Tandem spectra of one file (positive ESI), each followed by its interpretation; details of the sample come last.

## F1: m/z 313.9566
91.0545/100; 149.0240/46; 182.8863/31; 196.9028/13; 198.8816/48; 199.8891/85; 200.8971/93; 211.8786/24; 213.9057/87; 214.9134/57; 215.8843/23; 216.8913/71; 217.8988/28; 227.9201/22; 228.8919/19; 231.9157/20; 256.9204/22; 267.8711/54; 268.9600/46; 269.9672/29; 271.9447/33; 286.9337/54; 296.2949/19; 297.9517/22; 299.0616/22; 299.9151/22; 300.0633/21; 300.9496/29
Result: Likely inorganic or metal-containing ion. Estimated probability 0.80. tR 18.1 min. Collision energy 32.

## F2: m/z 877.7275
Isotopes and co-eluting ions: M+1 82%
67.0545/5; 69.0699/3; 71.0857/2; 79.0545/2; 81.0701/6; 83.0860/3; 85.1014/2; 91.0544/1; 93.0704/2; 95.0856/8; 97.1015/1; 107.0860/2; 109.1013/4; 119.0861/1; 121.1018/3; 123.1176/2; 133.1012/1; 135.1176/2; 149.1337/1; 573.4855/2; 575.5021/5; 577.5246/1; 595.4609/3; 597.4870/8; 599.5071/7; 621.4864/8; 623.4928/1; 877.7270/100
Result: Small ions: 133.1012 C10H13+, 121.1018 C9H13+, 119.0861 C9H11+, 109.1013 C8H13+, 107.0860 C8H11+, 97.1015 C7H13+, 95.0856 C7H11+, 93.0704 C7H9+, 91.0544 C7H7+, 85.1014 C6H13+, 83.0860 C6H11+, 81.0701 C6H9+, 79.0545 C6H7+, 71.0857 C5H11+, 69.0699 C5H9+, 67.0545 C5H7+. tR 18.1 min. Collision energy 32.

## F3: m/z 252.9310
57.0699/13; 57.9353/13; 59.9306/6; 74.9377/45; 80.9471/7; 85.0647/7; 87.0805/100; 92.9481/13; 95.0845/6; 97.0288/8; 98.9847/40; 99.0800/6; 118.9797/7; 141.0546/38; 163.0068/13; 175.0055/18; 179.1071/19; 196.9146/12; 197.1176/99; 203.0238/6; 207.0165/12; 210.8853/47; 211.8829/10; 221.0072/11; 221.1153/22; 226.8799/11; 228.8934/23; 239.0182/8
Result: Precursor loses C3H6 to 210.8853. The spectrum may be mixed. tR 18.1 min. Collision energy 32.

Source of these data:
Sample origin: Homo sapiens
Acquired on: Thermo Q Exactive HF-X Orbitrap
Study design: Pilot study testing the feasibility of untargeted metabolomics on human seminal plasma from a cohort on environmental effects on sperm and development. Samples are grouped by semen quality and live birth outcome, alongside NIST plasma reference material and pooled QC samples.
Clinical group: low semen quality
Birth outcome: Live birth
Material: seminal plasma
This injection: seminal quality: LSQ
Dataset: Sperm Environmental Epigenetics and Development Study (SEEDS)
